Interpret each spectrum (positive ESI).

{"Id": "F1", "PrecMz": 500.3805, "ms2": {"117.091": [95, "C6H13O2+"], "118.093": 10, "133.087": 11, "175.132": [73, "C9H19O3+"], "233.175": [57, "C12H25O4+"], "234.185": [9, "C15H24NO+"], "251.188": 10, "291.216": 17, "292.222": 8, "367.273": 9, "483.355": 100, "484.352": 12, "485.358": 16, "500.380": [62, "C24H54NO9+ precursor"]}}
Ion formula C24H54NO9+; adduct and structure open. It comes off at 274 s.

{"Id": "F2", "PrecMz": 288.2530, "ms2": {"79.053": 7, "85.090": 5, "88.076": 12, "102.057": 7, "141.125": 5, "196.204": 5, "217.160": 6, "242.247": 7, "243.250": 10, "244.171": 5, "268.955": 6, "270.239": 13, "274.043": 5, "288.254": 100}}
C16H34NO3+; most likely C16H33NO3 as [M+H]+. No structure assigned. It comes off at 296 s.

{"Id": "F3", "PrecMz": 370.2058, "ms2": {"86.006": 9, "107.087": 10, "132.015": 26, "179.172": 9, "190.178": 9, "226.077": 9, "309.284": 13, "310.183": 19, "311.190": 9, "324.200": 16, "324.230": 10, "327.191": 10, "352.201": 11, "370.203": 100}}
Best ion formula, uncertain: C19H32NO4S+. A better scan would help confirm this. It comes off at 292 s.

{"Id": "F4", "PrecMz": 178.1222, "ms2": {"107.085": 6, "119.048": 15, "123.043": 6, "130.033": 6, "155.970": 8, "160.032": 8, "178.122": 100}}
Ion formula C11H16NO+; adduct and structure open. A better scan would help confirm this. It comes off at 283 s.

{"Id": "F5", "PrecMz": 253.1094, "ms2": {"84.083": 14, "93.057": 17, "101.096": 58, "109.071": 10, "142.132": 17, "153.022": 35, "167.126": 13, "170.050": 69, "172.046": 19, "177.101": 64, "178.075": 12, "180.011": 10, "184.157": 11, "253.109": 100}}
Fragments with one fitting formula: 101.096 C6H13O+. It comes off at 274 s.

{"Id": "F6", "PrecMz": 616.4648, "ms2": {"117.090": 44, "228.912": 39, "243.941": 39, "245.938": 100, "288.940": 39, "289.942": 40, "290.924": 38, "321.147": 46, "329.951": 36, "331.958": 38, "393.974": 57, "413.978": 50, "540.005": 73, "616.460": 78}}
Best ion formula, uncertain: C30H66NO11+. A better scan would help confirm this. Much of the strong signal is not assigned to this ion. It comes off at 307 s.

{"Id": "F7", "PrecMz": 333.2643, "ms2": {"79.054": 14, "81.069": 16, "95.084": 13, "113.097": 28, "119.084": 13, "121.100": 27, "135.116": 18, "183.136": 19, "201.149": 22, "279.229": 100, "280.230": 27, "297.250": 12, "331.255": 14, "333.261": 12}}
Best ion formula, uncertain: C18H37O5+. A better scan would help confirm this. It comes off at 296 s.

{"Id": "F8", "PrecMz": 230.1177, "ms2": {"156.081": [4, "C11H10N+ loss of C3H6O2"], "184.075": [7, "C12H10NO+ loss of C2H6O"], "184.113": 8, "212.107": [66, "C14H14NO+ loss of H2O"], "213.110": 7, "230.118": [100, "C14H16NO2+ precursor"]}}
Ion formula C14H16NO2+; adduct and structure open. A better scan would help confirm this. It comes off at 269 s.

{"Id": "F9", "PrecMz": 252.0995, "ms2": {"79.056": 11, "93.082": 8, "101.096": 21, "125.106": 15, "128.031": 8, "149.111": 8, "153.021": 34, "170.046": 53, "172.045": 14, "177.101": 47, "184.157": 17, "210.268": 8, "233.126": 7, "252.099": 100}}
Ion formula C14H15NNaO2+; adduct and structure open. Another ion of the same compound would help confirm this. Much of the strong signal is not assigned to this ion. It comes off at 269 s.

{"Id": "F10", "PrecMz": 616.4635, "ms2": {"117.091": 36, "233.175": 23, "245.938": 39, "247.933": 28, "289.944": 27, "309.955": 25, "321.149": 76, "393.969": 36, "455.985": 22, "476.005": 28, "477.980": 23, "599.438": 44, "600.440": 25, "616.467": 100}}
Fragments with one fitting formula: 117.091 C6H13O2+. It comes off at 307 s.

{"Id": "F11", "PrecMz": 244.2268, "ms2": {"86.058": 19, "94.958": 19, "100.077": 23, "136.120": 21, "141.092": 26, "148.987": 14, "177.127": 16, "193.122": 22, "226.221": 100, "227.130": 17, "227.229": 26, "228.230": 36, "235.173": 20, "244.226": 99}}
Ion formula C14H30NO2+; adduct and structure open. A better scan would help confirm this. Much of the strong signal is not assigned to this ion. It comes off at 266 s.

{"Id": "F12", "PrecMz": 316.2847, "ms2": {"80.041": 9, "107.085": [10, "C8H11+"], "112.076": [8, "C6H10NO+"], "123.066": 9, "134.102": 11, "172.140": 10, "241.167": 8, "250.255": 12, "256.261": 17, "260.232": 8, "280.262": [100, "C18H34NO+ loss of 2 H2O"], "281.277": 24, "298.275": 13, "314.265": 17}}
C18H38NO3+; most likely C18H37NO3 as [M+H]+. No structure assigned. It comes off at 312 s.

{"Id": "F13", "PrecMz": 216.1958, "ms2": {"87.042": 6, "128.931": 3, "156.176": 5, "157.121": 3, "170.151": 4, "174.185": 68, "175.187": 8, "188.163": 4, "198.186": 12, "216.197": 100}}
Neutral losses: H2O to 198.186, C2H2O to 174.185. Fragments with one fitting formula: 174.185 C10H24NO+. Tentative formulas, best first: C12H26NO2+, score 0.32. It comes off at 280 s.

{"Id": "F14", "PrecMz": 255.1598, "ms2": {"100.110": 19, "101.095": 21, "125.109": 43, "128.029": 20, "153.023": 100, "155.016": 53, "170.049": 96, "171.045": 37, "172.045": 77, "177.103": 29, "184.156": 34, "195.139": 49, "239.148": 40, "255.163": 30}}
Best ion formula, uncertain: C14H23O4+. A better scan would help confirm this. Much of the strong signal is not assigned to this ion. It comes off at 281 s.

{"Id": "F15", "PrecMz": 230.1174, "ms2": {"86.095": 3, "129.069": [3, "C10H9+"], "141.066": 5, "156.078": 8, "170.097": [5, "C12H12N+ loss of C2H4O2"], "184.070": 6, "184.114": 17, "196.076": 3, "212.107": [79, "C14H14NO+ loss of H2O"], "213.112": 20, "230.117": [100, "C14H16NO2+ precursor"]}}
C14H16NO2+; most likely C14H15NO2 as [M+H]+. No structure assigned. A better scan would help confirm this. It comes off at 268 s.

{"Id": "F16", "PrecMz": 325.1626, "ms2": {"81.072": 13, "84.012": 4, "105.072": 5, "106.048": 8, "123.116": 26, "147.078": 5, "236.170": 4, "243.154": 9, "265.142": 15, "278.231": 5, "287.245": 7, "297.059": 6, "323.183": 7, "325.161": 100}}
Best ion formula, uncertain: C15H26NaO6+. A better scan would help confirm this. It comes off at 309 s.

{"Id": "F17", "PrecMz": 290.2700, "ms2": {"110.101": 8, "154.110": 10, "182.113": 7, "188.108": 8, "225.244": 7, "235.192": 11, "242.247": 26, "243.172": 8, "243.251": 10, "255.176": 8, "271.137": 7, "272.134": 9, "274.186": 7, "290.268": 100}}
Best ion formula, uncertain: C16H36NO3+. A better scan would help confirm this. It comes off at 304 s.

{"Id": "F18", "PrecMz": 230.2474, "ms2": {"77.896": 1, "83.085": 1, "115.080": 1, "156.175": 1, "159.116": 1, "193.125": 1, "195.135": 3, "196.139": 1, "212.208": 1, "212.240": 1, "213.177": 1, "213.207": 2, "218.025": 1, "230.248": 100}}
Best ion formula, uncertain: C14H32NO+. A better scan would help confirm this. It comes off at 303 s.

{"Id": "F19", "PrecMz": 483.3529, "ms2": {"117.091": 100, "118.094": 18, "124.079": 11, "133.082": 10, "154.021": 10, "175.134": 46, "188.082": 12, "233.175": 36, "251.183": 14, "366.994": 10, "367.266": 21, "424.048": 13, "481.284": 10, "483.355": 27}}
Likely PPG (8), CC(O)COC(C)COC(C)COC(C)COC(C)COC(C)COC(C)COC(C)CO (C24H50O9, [M+H]+). It comes off at 273 s.

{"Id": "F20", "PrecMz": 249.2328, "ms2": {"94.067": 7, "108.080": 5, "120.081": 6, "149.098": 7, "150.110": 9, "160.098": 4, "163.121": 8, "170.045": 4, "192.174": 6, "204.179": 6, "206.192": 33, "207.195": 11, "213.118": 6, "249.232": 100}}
Fragments with one fitting formula: 108.080 C7H10N+. It comes off at 293 s.

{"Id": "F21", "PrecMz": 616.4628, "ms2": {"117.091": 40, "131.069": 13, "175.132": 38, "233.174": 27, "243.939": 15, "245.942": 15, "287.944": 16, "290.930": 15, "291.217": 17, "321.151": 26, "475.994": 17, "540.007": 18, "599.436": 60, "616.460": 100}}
Best ion formula, uncertain: C30H66NO11+. It comes off at 309 s.

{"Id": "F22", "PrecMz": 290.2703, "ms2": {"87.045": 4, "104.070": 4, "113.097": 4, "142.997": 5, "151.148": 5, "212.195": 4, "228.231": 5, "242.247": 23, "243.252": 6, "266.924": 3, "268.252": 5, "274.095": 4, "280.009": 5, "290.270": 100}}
Not annotated. It comes off at 304 s.

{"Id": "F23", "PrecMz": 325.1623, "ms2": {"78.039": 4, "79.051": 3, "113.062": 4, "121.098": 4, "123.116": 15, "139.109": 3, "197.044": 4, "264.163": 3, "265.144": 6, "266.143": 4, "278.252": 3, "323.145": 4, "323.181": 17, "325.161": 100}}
Best ion formula, uncertain: C15H26NaO6+. It comes off at 310 s.

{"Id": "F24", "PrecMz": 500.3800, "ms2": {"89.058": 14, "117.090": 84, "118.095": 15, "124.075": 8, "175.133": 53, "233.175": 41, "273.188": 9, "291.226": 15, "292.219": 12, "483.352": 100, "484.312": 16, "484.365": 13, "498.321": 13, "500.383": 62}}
Neutral losses: NH3 to 483.352. Fragments with one fitting formula: 124.075 C7H10NO+. It comes off at 275 s.

{"Id": "F25", "PrecMz": 216.1959, "ms2": {"87.044": [5, "C4H7O2+"], "119.081": 4, "131.068": 4, "156.179": 4, "171.157": 4, "174.185": [100, "C10H24NO+ loss of C2H2O"], "175.197": 4, "216.196": [96, "C12H26NO2+ precursor"]}}
C12H26NO2+; most likely C12H25NO2 as [M+H]+. No structure assigned. A better scan would help confirm this. It comes off at 281 s.
Candidates for C12H25NO2 [M+H]+, with the chance of each: CC(=O)NCCCCCCCCCCO (in silico), p=0.13; CCCCCCCCN(CCO)C(C)=O (in silico), p=0.04; something else, p=0.83

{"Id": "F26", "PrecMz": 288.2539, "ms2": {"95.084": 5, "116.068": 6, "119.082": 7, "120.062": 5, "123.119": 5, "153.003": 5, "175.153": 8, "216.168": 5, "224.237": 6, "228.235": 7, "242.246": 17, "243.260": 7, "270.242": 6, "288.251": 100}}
Ion formula C16H34NO3+; adduct and structure open. A better scan would help confirm this. It comes off at 295 s.

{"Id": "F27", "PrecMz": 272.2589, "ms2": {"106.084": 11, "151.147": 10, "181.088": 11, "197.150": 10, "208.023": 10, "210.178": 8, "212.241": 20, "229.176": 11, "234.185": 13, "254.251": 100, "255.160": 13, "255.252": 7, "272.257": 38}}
Best ion formula, uncertain: C16H34NO2+. A better scan would help confirm this. It comes off at 311 s.

{"Id": "F28", "PrecMz": 599.4374, "ms2": {"99.079": [21, "C6H11O+"], "117.091": [100, "C6H13O2+"], "118.093": 21, "175.133": [62, "C9H19O3+"], "233.177": 26, "285.268": 8, "291.219": 10, "299.161": 16, "349.197": 10, "431.143": 9, "447.353": 7, "538.797": 9, "557.237": 8, "597.340": 45}}
Likely PPG (10), CC(O)COC(C)COC(C)COC(C)COC(C)COC(C)COC(C)COC(C)COC(C)COC(C)CO (C30H62O11, [M+H]+). It comes off at 309 s.
Candidates for C30H62O11 [M+H]+, with the chance of each: PPG (10), CC(O)COC(C)COC(C)COC(C)COC(C)COC(C)COC(C)COC(C)COC(C)COC(C)CO, p=0.79; CC(O)COC(C)COC(C)COC(C)COC(C)COCC(C)OCC(C)OCC(C)OCC(C)OCC(C)O, p=0.06; something else, p=0.15

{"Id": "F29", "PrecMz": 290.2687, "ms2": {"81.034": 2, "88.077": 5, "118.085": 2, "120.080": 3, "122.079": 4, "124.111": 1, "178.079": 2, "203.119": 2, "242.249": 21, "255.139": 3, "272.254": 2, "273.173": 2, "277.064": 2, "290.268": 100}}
Ion formula C16H36NO3+; adduct and structure open. A better scan would help confirm this. It comes off at 306 s.

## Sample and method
Organism: Homo sapiens
Mass spectrometer: maXis
Study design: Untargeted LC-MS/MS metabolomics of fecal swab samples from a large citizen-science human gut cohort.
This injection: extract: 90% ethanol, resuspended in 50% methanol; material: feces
Dataset: AmericanGut3K dataset
